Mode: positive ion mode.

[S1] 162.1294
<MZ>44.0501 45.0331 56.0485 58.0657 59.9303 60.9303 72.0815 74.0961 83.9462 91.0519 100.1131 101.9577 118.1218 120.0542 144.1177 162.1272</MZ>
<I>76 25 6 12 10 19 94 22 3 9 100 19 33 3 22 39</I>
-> Losses from the precursor: H2O to 144.1177. By mass alone: 74.0961 C4H12N+, 58.0657 C3H8N+, 44.0501 C2H6N+.

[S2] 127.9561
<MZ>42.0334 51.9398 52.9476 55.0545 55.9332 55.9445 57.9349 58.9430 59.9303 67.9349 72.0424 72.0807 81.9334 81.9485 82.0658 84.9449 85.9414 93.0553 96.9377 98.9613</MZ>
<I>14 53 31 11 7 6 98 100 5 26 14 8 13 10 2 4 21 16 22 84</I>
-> Likely inorganic or metal-containing ion.

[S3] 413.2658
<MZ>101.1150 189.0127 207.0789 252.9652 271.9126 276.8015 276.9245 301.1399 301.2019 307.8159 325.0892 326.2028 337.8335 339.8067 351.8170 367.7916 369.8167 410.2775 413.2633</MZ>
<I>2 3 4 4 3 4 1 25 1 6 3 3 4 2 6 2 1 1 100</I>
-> Tentatively Diisooctyl phthalate, CC(C)CCCCCOC(=O)c1ccccc1C(=O)OCCCCCC(C)C or a related isomer (C24H38O4, [M+Na]+).

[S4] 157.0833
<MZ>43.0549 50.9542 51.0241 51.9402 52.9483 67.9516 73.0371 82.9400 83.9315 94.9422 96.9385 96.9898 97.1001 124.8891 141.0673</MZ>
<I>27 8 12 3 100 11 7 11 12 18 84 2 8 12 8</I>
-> Likely inorganic or metal-containing ion.

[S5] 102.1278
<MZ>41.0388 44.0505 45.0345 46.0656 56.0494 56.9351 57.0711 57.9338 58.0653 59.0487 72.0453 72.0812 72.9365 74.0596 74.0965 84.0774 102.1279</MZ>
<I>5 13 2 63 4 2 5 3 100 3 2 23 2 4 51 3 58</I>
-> Likely Triethylamine, CCN(CC)CC (C6H15N, [M+H]+). Class: Organonitrogen compounds.
Ranked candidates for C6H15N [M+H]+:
- Triethylamine, CCN(CC)CC (80%)
- not listed (20%)
Assigned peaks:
- m/z 41.0388 C3H5+ loss of C3H11N
- m/z 46.0656 C2H8N+ loss of C4H8
- m/z 58.0653 C3H8N+ loss of C3H8
- m/z 72.0812 C4H10N+ loss of C2H6
- m/z 74.0965 C4H12N+ loss of C2H4
- m/z 102.1279 C6H16N+ (precursor)

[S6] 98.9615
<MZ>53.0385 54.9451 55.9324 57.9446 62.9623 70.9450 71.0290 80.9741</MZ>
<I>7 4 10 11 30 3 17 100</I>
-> Likely inorganic or metal-containing ion.

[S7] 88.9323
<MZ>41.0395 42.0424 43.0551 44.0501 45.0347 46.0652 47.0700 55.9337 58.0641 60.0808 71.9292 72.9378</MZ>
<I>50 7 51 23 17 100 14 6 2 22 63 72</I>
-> Reads as iron adduct ion (FeHO2+).

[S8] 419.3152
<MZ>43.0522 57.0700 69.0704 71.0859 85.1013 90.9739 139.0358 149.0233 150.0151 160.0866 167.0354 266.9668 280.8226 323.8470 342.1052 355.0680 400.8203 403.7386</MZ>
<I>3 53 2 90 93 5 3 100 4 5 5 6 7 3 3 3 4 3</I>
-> Tentative formulas, best first: C26H43O4+ (score 0.82, explains 57%). Top candidate: [M+H]+ of C26H42O4. Assuming C26H43O4+: fragments: 149.0233 C8H5O3+, 85.1013 C6H13+, 71.0859 C5H11+, 57.0700 C4H9+. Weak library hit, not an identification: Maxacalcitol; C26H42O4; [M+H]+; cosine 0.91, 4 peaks.

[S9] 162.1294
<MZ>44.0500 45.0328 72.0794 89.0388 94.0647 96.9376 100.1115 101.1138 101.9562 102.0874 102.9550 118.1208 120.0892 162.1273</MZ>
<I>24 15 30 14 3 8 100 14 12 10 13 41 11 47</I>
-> By mass alone: 100.1115 C6H14N+, 89.0388 C7H5+, 44.0500 C2H6N+.

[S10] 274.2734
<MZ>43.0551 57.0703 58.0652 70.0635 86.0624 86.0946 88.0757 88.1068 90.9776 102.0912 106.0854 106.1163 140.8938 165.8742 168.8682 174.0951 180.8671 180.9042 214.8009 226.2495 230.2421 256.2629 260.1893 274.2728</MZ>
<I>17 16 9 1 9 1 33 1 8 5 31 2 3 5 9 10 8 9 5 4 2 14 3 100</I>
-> Tentatively Lauryldiethanolamine, CCCCCCCCCCCCN(CCO)CCO or a related isomer (C16H35NO2, [M+H]+). Class: Organonitrogen compounds.
Ranked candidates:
- Lauryldiethanolamine, CCCCCCCCCCCCN(CCO)CCO as [M+H]+ (39%)
- Palmitic acid, CCCCCCCCCCCCCCCC(=O)O as [M+NH4]+ (15%)
- not listed (46%)
Assigned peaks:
- m/z 43.0551 C3H7+
- m/z 57.0703 C4H9+
- m/z 58.0652 C3H8N+
- m/z 88.0757 C4H10NO+
- m/z 102.0912 C5H12NO+
- m/z 106.0854 C4H12NO2+
- m/z 256.2629 C16H34NO+ loss of H2O
- m/z 274.2728 C16H36NO2+ (precursor)

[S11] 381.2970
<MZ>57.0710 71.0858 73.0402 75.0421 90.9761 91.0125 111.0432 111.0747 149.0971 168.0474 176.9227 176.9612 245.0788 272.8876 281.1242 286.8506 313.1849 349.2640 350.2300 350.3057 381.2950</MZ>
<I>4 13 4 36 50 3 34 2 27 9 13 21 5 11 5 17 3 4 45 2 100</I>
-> By mass alone: 73.0402 C2H5N2O+, 71.0858 C5H11+.

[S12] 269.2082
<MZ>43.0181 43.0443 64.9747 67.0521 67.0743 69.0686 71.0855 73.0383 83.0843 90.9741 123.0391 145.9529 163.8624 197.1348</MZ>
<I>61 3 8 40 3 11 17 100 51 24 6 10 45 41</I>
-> By mass alone: 83.0843 C6H11+, 71.0855 C5H11+, 43.0181 C2H3O+.

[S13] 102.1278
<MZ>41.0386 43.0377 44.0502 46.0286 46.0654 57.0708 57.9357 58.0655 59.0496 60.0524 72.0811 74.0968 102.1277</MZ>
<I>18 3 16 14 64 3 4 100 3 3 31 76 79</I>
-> Likely Triethylamine, CCN(CC)CC (C6H15N, [M+H]+). Class: Organonitrogen compounds.
Ranked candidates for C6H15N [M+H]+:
- Triethylamine, CCN(CC)CC (80%)
- not listed (20%)
Assigned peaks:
- m/z 41.0386 C3H5+ loss of C3H11N
- m/z 44.0502 C2H6N+ loss of C4H10
- m/z 46.0654 C2H8N+ loss of C4H8
- m/z 58.0655 C3H8N+ loss of C3H8
- m/z 72.0811 C4H10N+ loss of C2H6
- m/z 74.0968 C4H12N+ loss of C2H4
- m/z 102.1277 C6H16N+ (precursor)

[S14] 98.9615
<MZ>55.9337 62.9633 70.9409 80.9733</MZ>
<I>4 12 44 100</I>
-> Likely inorganic or metal-containing ion.

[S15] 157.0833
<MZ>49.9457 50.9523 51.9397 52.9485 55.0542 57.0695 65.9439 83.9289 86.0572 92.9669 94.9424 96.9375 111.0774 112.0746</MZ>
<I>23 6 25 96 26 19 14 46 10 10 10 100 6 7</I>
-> Likely inorganic or metal-containing ion.

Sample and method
Species: Homo sapiens
Mass spectrometer: 6545 Q-TOF LC/MS
Study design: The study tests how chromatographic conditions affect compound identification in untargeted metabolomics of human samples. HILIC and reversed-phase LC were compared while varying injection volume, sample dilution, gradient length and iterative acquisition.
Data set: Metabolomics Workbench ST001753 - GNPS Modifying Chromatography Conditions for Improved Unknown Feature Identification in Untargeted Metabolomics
Tags: GNPS
